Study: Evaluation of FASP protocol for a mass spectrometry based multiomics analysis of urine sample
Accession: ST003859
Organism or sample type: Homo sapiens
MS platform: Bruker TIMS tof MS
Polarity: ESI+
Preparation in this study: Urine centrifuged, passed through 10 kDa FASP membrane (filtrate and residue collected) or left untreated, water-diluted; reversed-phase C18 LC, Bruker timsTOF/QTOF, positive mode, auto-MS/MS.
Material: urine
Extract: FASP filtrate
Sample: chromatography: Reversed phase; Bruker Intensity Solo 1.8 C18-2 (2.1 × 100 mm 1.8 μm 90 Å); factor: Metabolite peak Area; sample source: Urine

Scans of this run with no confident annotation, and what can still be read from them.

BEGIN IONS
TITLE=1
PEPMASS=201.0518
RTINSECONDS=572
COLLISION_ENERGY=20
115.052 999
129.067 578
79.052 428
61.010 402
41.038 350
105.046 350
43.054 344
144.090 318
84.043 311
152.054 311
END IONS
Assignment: Best ion formula, uncertain: C12H9O3+. May be an in-source fragment. Much of the strong signal is not assigned to this ion.

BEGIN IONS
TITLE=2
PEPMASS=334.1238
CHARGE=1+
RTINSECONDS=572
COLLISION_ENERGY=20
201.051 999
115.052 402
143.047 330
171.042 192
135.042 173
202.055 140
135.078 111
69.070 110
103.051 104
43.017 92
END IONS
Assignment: Best ion formula, uncertain: C17H20NO6+. This scan alone may not settle the call. Much of the strong signal is not assigned to this ion.

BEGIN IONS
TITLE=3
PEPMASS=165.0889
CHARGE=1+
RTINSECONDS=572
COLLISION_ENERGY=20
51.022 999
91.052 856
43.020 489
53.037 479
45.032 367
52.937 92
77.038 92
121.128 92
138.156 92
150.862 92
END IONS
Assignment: Ion formula C10H13O2+; adduct and structure open. This scan alone may not settle the call.
Assigned peaks: 91.052 C7H7+ loss of C3H6O2 | 77.038 C6H5+ loss of C4H8O2 | 53.037 C4H5+ | 51.022 C4H3+ | 45.032 C2H5O+
